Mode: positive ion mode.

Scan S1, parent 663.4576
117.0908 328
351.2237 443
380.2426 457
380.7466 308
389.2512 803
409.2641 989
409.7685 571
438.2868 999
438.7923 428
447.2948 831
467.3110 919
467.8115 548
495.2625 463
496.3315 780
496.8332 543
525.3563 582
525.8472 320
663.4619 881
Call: Tentative composition C42H64O4P+. This scan alone may not settle the call. Observed at 11.4 min.

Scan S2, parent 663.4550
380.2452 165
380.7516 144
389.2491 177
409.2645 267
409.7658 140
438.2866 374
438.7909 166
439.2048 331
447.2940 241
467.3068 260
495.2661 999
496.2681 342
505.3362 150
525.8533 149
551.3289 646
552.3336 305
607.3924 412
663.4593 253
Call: Tentatively Tris(2,4-di-tert-butylphenyl)phosphate, CC(C)(C)c1ccc(OP(=O)(Oc2ccc(C(C)(C)C)cc2C(C)(C)C)Oc2ccc(C(C)(C)C)cc2C(C)(C)C)c(C(C)(C)C)c1 (C42H63O4P, [M+H]+). (p = 0.52). Observed at 11.4 min.
Assigned peaks: 439.2048 = C26H32O4P+ | 495.2661 = C30H40O4P+ | 551.3289 = C34H48O4P+ | 607.3924 = C38H56O4P+ loss of C4H8 | 663.4593 = C42H64O4P+ (precursor)
Candidates for C42H63O4P [M+H]+, with the chance of each: Tris(2,4-di-tert-butylphenyl)phosphate, CC(C)(C)c1ccc(OP(=O)(Oc2ccc(C(C)(C)C)cc2C(C)(C)C)Oc2ccc(C(C)(C)C)cc2C(C)(C)C)c(C(C)(C)C)c1 52% | tris(2,6-ditert-butylphenyl) phosphate, CC(C)(C)c1cccc(C(C)(C)C)c1OP(=O)(Oc1c(C(C)(C)C)cccc1C(C)(C)C)Oc1c(C(C)(C)C)cccc1C(C)(C)C 8% | tris(3,5-ditert-butylphenyl) phosphate, CC(C)(C)c1cc(OP(=O)(Oc2cc(C(C)(C)C)cc(C(C)(C)C)c2)Oc2cc(C(C)(C)C)cc(C(C)(C)C)c2)cc(C(C)(C)C)c1 5% | tris(3,4-ditert-butylphenyl) phosphate, CC(C)(C)c1ccc(OP(=O)(Oc2ccc(C(C)(C)C)c(C(C)(C)C)c2)Oc2ccc(C(C)(C)C)c(C(C)(C)C)c2)cc1C(C)(C)C 5% | tris(2,5-ditert-butylphenyl) phosphate, CC(C)(C)c1ccc(C(C)(C)C)c(OP(=O)(Oc2cc(C(C)(C)C)ccc2C(C)(C)C)Oc2cc(C(C)(C)C)ccc2C(C)(C)C)c1 4% | not listed 26%

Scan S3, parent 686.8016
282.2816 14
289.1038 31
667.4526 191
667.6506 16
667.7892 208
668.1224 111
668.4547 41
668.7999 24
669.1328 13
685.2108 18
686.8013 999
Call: Likely inorganic or metal-containing ion. This scan alone may not settle the call. (p = 0.65). Observed at 11.5 min.

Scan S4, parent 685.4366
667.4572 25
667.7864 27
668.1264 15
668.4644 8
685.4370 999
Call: Composition C42H63NaO4P+; not identified further. Another ion of the same compound would help confirm this. Observed at 11.4 min.

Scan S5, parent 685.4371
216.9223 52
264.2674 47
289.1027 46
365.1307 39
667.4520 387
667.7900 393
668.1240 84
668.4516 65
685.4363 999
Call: Tentative composition C42H63NaO4P+. Another ion of the same compound would help confirm this. Observed at 11.5 min.

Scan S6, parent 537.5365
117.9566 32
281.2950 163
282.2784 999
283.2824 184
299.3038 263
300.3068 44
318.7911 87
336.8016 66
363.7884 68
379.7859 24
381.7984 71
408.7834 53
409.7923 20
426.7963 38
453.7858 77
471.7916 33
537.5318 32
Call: Tentatively N-[2-(hexadecanoylamino)ethyl]hexadecanamide, CCCCCCCCCCCCCCCC(=O)NCCNC(=O)CCCCCCCCCCCCCCC or a related isomer (C34H68N2O2, [M+H]+). Likely class: Fatty Acyls. (p = 0.66). Observed at 11.3 min.
Assigned peaks: 281.2950 = C18H37N2+ | 282.2784 = C18H36NO+ | 299.3038 = C18H39N2O+ | 537.5318 = C34H69N2O2+ (precursor)
Candidates for C34H68N2O2 [M+H]+, with the chance of each: N-[2-(hexadecanoylamino)ethyl]hexadecanamide, CCCCCCCCCCCCCCCC(=O)NCCNC(=O)CCCCCCCCCCCCCCC 66% | not listed 34%

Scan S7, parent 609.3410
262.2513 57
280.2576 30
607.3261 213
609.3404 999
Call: Tentative composition C34H50NaO8+. This scan alone may not settle the call. Observed at 11.3 min.

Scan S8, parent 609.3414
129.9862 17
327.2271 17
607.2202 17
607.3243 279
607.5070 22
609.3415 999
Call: Tentative composition C34H50NaO8+. This scan alone may not settle the call. Observed at 11.5 min.

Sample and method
Organism or sample type: Homo sapiens
Mass spectrometer: maXis
Study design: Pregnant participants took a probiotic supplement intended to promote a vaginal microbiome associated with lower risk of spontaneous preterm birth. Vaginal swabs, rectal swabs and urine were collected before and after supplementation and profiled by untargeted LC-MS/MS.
Method: C18 RP-UHPLC, positive, Bruker maXis Impact
Material: rectal swab
Treatment: after probiotic supplement
Clinical group: pregnant
Dataset: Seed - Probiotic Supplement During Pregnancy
